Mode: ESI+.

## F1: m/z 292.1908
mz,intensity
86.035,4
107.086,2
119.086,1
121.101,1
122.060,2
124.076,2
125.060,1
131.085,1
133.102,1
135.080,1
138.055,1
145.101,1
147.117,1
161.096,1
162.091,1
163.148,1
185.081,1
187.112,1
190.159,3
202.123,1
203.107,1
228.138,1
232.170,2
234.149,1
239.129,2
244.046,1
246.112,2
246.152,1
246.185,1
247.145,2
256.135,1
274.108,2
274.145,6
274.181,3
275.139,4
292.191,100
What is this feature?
Tentative composition C17H26NO3+. It comes off at 4.0 min.

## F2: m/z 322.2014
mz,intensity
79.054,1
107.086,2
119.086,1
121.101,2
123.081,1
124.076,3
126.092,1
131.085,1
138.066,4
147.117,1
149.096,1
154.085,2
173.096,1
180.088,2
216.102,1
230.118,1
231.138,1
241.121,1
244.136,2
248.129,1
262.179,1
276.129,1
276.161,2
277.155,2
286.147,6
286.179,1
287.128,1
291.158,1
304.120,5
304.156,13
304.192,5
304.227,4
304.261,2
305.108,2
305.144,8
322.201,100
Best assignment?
C18H28NO4+; most likely C18H27NO4 as [M+H]+. No structure assigned. It comes off at 4.1 min.

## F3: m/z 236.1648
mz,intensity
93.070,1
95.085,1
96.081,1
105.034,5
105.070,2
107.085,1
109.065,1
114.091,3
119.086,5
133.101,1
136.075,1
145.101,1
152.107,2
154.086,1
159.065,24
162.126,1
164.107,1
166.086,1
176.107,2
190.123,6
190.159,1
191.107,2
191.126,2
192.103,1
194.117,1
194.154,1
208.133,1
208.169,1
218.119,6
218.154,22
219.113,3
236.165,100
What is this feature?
Composition C14H22NO2+; not identified further. It comes off at 3.9 min.
Annotated peaks: 236.165: C14H22NO2+ precursor | 218.154: C14H20NO+ (H2O lost) | 191.107: C12H15O2+ (C2H7N lost) | 190.123: C12H16NO+ (C2H6O lost) | 176.107: C11H14NO+ (C3H8O lost) | 164.107: C10H14NO+ (C4H8O lost) | 152.107: C9H14NO+ (C5H8O lost) | 119.086: C9H11+ | 114.091: C6H12NO+ | 105.070: C8H9+ | 105.034: C7H5O+

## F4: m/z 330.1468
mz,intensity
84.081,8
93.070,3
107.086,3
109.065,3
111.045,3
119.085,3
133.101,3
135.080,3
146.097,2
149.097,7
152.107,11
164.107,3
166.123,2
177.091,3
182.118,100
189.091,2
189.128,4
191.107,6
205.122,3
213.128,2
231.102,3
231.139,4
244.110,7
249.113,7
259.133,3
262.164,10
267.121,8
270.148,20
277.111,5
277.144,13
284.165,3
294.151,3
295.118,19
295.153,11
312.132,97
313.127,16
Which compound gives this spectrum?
Small ions: 152.107 C9H14NO+, 149.097 C10H13O+, 84.081 C5H10N+. It comes off at 3.9 min.

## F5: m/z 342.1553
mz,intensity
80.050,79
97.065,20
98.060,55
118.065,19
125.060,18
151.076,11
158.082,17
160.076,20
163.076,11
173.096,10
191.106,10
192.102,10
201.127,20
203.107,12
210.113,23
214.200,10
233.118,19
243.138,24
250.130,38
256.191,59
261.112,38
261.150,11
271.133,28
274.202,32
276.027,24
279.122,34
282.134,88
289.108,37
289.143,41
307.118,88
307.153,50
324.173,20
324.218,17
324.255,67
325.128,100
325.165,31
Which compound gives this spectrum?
Tentative composition C16H24NO7+. It comes off at 4.0 min.
Annotated peaks: 325.128: C16H21O7+ (NH3 lost) | 307.118: C16H19O6+ (H2O + NH3 lost) | 289.108: C16H17O5+ (2 H2O + NH3 lost) | 282.134: C14H20NO5+ (C2H4O2 lost) | 279.122: C15H19O5+ (CH5NO2 lost) | 261.112: C15H17O4+ (CH7NO3 lost) | 233.118: C14H17O3+ | 210.113: C11H16NO3+ | 203.107: C13H15O2+ | 201.127: C14H17O+ | 192.102: C11H14NO2+ | 191.106: C12H15O2+ | 173.096: C12H13O+ | 163.076: C10H11O2+ | 160.076: C10H10NO+ | 158.082: C7H12NO3+ | 151.076: C9H11O2+ | 125.060: C7H9O2+ | 97.065: C6H9O+

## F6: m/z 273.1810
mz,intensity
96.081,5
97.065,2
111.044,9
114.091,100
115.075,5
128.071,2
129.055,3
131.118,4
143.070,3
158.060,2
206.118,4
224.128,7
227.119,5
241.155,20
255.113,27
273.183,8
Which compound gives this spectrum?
C13H25N2O4+; most likely C13H24N2O4 as [M+H]+. No structure assigned. It comes off at 3.9 min.
Candidates for C13H24N2O4 [M+H]+, with the chance of each: NC(=O)CCCCCNC(=O)CCCCCC(=O)O (in silico) 0.07 | COC(=O)CCCCC(=O)NCCCCCC(N)=O (in silico) 0.05 | something else 0.88
Annotated peaks: 273.183: C13H25N2O4+ precursor | 241.155: C12H21N2O3+ (CH4O lost) | 224.128: C12H18NO3+ (CH7NO lost) | 131.118: C6H15N2O+ | 115.075: C6H11O2+ | 114.091: C6H12NO+ | 111.044: C6H7O2+ | 96.081: C6H10N+

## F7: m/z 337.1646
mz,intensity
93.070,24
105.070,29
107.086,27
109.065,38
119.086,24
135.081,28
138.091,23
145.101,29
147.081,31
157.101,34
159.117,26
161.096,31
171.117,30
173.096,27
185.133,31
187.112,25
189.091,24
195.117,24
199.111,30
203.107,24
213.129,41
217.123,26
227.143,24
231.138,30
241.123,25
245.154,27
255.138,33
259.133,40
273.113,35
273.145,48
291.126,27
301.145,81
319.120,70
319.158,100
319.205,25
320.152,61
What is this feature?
Neutral losses: C6H12O6 to 157.101. Small ions: 171.117 C13H15+, 159.117 C12H15+, 157.101 C12H13+, 145.101 C11H13+, 138.091 C8H12NO+, 135.081 C9H11O+, 119.086 C9H11+, 109.065 C7H9O+, 107.086 C8H11+, 105.070 C8H9+, 93.070 C7H9+. It comes off at 4.2 min.

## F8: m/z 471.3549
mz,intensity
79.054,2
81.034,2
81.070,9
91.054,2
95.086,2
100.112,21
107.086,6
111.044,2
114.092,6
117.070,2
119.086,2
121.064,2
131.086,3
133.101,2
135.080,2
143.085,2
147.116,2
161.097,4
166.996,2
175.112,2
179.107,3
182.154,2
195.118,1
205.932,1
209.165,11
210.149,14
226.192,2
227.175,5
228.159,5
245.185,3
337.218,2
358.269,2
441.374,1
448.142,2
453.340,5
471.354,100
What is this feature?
Tentative composition C24H47N4O5+. It comes off at 4.0 min.
Annotated peaks: 471.354: C24H47N4O5+ precursor | 358.269: C18H36N3O4+ | 245.185: C12H25N2O3+ | 228.159: C12H22NO3+ | 227.175: C12H23N2O2+ | 226.192: C12H24N3O+ | 210.149: C12H20NO2+ | 209.165: C12H21N2O+ | 182.154: C11H20NO+ | 179.107: C11H15O2+ | 175.112: C12H15O+ | 161.097: C11H13O+ | 147.116: C11H15+ | 143.085: C11H11+ | 135.080: C9H11O+ | 133.101: C10H13+ | 131.086: C10H11+ | 121.064: C8H9O+ | 119.086: C9H11+ | 117.070: C9H9+ | 114.092: C6H12NO+ | 111.044: C6H7O2+ | 107.086: C8H11+ | 100.112: C6H14N+ | 95.086: C7H11+ | 91.054: C7H7+ | 81.070: C6H9+ | 81.034: C5H5O+ | 79.054: C6H7+

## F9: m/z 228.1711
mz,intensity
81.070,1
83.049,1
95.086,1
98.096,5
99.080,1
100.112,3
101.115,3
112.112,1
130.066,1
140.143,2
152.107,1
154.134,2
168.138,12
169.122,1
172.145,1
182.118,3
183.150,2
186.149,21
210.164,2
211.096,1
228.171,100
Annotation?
C11H22N3O2+; most likely C11H21N3O2 as [M+H]+. No structure assigned. A better scan would help confirm this. It comes off at 3.9 min.
Annotated peaks: 228.171: C11H22N3O2+ precursor | 186.149: C10H20NO2+ (CH2N2 lost) | 183.150: C10H19N2O+ (CH3NO lost) | 182.118: C10H16NO2+ (CH6N2 lost) | 172.145: C8H18N3O+ (C3H4O lost) | 168.138: C10H18NO+ (CH4N2O lost) | 154.134: C8H16N3+ (C3H6O2 lost) | 140.143: C9H18N+ (C2H4N2O2 lost) | 100.112: C6H14N+ | 98.096: C6H12N+ | 81.070: C6H9+

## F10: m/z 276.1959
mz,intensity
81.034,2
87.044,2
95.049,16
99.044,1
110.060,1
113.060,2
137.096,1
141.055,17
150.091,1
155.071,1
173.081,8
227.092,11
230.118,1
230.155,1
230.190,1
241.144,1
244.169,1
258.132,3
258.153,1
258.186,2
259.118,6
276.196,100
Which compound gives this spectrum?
Tentative composition C17H26NO2+. It comes off at 4.1 min.

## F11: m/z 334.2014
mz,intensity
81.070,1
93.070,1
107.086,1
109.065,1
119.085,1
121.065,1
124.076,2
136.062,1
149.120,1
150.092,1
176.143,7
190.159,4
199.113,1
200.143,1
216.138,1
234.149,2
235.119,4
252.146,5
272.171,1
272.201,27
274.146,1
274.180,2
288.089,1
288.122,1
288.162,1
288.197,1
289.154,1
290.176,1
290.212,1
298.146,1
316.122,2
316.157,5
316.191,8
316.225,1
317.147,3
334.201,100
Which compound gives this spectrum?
C19H28NO4+; most likely C19H27NO4 as [M+H]+. No structure assigned. It comes off at 4.1 min.
Annotated peaks: 334.201: C19H28NO4+ precursor | 316.191: C19H26NO3+ (H2O lost) | 288.197: C18H26NO2+ (CH2O2 lost) | 274.180: C17H24NO2+ (C2H4O2 lost) | 272.201: C18H26NO+ (CH2O3 lost) | 234.149: C14H20NO2+ | 190.159: C13H20N+ | 176.143: C12H18N+ | 124.076: C7H10NO+

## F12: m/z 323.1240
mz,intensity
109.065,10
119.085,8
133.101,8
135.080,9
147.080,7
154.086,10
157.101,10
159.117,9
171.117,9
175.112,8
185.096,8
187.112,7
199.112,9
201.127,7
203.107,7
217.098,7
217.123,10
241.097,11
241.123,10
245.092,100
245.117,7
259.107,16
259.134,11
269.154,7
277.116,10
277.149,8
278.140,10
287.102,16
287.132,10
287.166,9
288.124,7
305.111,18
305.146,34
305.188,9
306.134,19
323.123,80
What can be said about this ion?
Tentative composition C15H19N2O6+. It comes off at 4.0 min.
Annotated peaks: 323.123: C15H19N2O6+ precursor | 287.102: C15H15N2O4+ (2 H2O lost) | 259.107: C14H15N2O3+ (CH2O2 + H2O lost) | 245.092: C13H13N2O3+ (C2H6O3 lost) | 241.097: C14H13N2O2+ (CH6O4 lost) | 217.123: C14H17O2+ | 217.098: C12H13N2O2+ | 203.107: C13H15O2+ | 201.127: C14H17O+ | 199.112: C14H15O+ | 187.112: C13H15O+ | 185.096: C13H13O+ | 175.112: C12H15O+ | 171.117: C13H15+ | 159.117: C12H15+ | 157.101: C12H13+ | 154.086: C8H12NO2+ | 147.080: C10H11O+ | 135.080: C9H11O+ | 133.101: C10H13+ | 119.085: C9H11+ | 109.065: C7H9O+

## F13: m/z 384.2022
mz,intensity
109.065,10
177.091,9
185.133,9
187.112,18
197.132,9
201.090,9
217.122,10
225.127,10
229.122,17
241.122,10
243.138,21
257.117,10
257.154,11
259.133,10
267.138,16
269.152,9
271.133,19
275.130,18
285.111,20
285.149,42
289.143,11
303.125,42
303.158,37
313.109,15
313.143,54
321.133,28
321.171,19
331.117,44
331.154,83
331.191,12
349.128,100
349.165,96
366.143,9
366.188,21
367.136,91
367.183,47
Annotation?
C19H30NO7+; most likely C19H26O7 as [M+NH4]+. No structure assigned. It comes off at 4.2 min.
Annotated peaks: 349.165: C19H25O6+ (H2O + NH3 lost) | 331.154: C19H23O5+ (2 H2O + NH3 lost) | 321.171: C18H25O5+ (CH5NO2 lost) | 321.133: C17H21O6+ (C2H9NO lost) | 313.143: C19H21O4+ (H9NO3 lost) | 303.158: C18H23O4+ (CH7NO3 lost) | 289.143: C17H21O4+ (C2H9NO3 lost) | 285.149: C18H21O3+ (CH9NO4 lost) | 285.111: C17H17O4+ (C2H13NO3 lost) | 271.133: C17H19O3+ | 269.152: C18H21O2+ | 267.138: C18H19O2+ | 259.133: C16H19O3+ | 257.154: C17H21O2+ | 257.117: C16H17O3+ | 243.138: C16H19O2+ | 241.122: C16H17O2+ | 225.127: C16H17O+ | 217.122: C14H17O2+ | 201.090: C13H13O2+ | 197.132: C15H17+ | 187.112: C13H15O+ | 185.133: C14H17+ | 177.091: C11H13O2+ | 109.065: C7H9O+

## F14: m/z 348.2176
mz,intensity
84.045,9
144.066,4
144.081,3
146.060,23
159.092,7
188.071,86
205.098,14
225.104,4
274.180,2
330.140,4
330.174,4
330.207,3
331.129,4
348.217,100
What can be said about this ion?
Tentative composition C20H30NO4+. It comes off at 4.1 min.
Annotated peaks: 348.217: C20H30NO4+ precursor | 188.071: C11H10NO2+ | 146.060: C9H8NO+ | 144.066: C6H10NO3+ | 84.045: C4H6NO+

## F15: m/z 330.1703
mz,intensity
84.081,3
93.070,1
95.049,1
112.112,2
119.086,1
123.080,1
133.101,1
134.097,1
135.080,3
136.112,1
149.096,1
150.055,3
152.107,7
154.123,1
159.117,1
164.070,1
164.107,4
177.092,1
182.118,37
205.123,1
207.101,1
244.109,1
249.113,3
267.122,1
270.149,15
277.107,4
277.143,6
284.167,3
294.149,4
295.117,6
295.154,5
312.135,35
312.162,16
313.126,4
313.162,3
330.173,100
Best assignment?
Neutral losses: C2H4O2 to 270.149. Small ions: 164.107 C10H14NO+, 152.107 C9H14NO+, 135.080 C9H11O+, 112.112 C7H14N+, 84.081 C5H10N+. It comes off at 3.9 min.

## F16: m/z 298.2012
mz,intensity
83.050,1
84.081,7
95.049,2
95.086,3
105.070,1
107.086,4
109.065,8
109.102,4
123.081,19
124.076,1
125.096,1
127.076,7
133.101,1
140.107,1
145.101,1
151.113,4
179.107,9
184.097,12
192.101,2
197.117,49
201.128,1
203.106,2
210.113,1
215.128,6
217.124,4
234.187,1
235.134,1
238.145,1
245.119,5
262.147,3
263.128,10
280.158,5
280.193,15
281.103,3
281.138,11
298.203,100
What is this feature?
Tentative composition C16H28NO4+. It comes off at 3.9 min.
Annotated peaks: 298.203: C16H28NO4+ precursor | 215.128: C11H19O4+ (C5H9N lost) | 197.117: C11H17O3+ | 184.097: C9H14NO3+ | 179.107: C11H15O2+ | 151.113: C10H15O+ | 127.076: C7H11O2+ | 123.081: C8H11O+ | 109.102: C8H13+ | 109.065: C7H9O+ | 107.086: C8H11+ | 95.086: C7H11+ | 84.081: C5H10N+

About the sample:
Source given for the study: environmental samples
Acquired on: Q Exactive
Study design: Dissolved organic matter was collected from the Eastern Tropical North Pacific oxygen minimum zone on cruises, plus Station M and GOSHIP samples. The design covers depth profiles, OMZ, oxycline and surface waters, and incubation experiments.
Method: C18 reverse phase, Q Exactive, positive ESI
Extract: solid phase extraction (PPL), methanol
Material: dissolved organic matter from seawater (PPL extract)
Title: Lab ETNP 2017 and 2018
